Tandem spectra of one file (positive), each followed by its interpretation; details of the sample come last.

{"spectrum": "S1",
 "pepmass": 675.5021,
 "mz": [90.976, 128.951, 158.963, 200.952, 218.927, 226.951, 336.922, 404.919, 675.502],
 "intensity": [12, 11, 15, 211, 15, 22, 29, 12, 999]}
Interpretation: Likely inorganic or metal-containing ion. Observed at 9.0 min.

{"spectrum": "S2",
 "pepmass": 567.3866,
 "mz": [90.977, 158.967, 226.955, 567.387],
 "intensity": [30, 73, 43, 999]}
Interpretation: Ion formula probably C30H56NaO8+. This scan alone may not settle the call. Observed at 8.1 min.

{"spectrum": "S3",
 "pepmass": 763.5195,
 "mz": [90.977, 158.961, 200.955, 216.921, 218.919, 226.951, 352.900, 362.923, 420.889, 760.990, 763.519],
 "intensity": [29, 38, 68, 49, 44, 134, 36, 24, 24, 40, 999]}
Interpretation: Ion formula probably C38H76NaO13+. This scan alone may not settle the call. Observed at 8.2 min.

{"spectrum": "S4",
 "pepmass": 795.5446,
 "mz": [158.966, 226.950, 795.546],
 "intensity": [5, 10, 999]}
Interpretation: Ion formula probably C39H80NaO14+. This ion alone may not settle the call. Observed at 7.6 min.

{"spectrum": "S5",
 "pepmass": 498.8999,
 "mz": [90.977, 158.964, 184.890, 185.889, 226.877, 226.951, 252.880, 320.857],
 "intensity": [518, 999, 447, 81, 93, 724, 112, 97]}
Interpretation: Probably not a sample metabolite as such: salt cluster ion, C7H3O10F6Na6+. Observed at 9.2 min.

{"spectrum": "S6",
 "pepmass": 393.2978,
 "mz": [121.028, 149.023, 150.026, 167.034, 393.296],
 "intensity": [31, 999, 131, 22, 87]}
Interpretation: Ion C22H42NaO4+, likely [M+Na]+ of C22H42O4; structure open. Observed at 9.1 min.

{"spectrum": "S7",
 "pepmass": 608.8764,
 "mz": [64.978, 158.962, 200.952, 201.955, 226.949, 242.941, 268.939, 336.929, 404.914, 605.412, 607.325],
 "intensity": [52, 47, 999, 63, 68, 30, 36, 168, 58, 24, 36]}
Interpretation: Likely inorganic or metal-containing ion. Observed at 9.4 min.

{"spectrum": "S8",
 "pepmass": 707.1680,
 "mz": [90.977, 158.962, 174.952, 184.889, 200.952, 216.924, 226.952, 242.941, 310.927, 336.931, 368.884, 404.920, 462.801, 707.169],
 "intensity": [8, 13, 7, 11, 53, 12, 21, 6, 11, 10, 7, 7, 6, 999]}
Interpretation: Likely siloxane background ion. This scan alone may not settle the call. Observed at 9.4 min.

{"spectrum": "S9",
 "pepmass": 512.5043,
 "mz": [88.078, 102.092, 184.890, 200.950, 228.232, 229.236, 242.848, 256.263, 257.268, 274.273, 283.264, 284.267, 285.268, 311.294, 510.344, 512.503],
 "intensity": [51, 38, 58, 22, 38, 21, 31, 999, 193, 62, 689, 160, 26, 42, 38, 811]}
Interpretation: Composition C32H66NO3+; not identified further. Observed at 9.1 min.

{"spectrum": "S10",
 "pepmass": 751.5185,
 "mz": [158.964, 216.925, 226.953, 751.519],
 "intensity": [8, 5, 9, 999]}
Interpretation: Ion formula probably C37H76NaO13+. This ion alone may not settle the call. Observed at 7.6 min.

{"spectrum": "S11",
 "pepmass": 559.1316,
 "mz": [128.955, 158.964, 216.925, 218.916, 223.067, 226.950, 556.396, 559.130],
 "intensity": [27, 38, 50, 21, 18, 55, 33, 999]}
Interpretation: Likely siloxane background ion. This scan alone may not settle the call. Observed at 8.3 min.

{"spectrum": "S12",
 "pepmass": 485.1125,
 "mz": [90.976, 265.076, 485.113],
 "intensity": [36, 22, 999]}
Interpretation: Composition C23H21F3N2NaO3S+; not identified further. This ion alone may not settle the call. Observed at 7.7 min.

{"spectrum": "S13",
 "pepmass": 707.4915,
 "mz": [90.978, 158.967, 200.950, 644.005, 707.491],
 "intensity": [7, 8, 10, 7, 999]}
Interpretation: Ion formula probably C35H72NaO12+. This ion alone may not settle the call. Observed at 7.7 min.

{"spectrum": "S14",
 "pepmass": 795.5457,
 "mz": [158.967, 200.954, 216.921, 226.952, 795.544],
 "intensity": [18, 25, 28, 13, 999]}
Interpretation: Ion formula probably C39H80NaO14+. This ion alone may not settle the call. Observed at 7.7 min.

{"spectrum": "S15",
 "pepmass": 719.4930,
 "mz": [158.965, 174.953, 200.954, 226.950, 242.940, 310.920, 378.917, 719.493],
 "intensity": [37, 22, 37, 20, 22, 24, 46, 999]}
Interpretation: Ion formula probably C36H72NaO12+. This ion alone may not settle the call. Observed at 8.2 min.

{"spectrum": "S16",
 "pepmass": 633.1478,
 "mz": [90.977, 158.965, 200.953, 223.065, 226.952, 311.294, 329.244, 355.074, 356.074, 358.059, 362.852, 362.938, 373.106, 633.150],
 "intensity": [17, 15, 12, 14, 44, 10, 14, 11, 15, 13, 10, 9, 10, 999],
 "ion": ["", "", "C5H7Cl2O2S+", "", "", "", "", "", "", "", "", "", "C18H18ClN4O3+", "precursor"]}
Interpretation: Ion formula probably C33H31Cl2N4O3S+. This scan alone may not settle the call. Observed at 8.9 min.
Possible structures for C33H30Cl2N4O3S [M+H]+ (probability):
  Cc1cc(C)c(C2C(C#N)=C(N)N(c3ccc(Cl)c([N+](=O)[O-])c3)C3=C2C(=O)CC(C)(C)C3)cc1CSc1ccc(Cl)cc1: 0.07
  Cc1cc(CSc2ccc(Cl)cc2)c(C)c(C2C(C#N)=C(N)N(c3cc([N+](=O)[O-])ccc3Cl)C3=C2C(=O)CC(C)(C)C3)c1: 0.04
  Cc1cc(C)c(C2C(C#N)=C(N)N(c3cc([N+](=O)[O-])ccc3Cl)C3=C2C(=O)CC(C)(C)C3)cc1CSc1ccc(Cl)cc1: 0.03
  Cc1cc(C)c(C2C(C#N)=C(N)N(c3ccc(Cl)cc3[N+](=O)[O-])C3=C2C(=O)CC(C)(C)C3)cc1CSc1ccc(Cl)cc1: 0.03
  none of these: 0.83

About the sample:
Source given for the study: Marine Sediment
Mass spectrometer: impact
Extract: 50% methanol
Method: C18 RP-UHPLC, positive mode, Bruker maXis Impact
Material: marine reef sediment
Data set: SEED Sediment Samples Dec 2018
Keywords: Marine Sediment, Reef, Soil
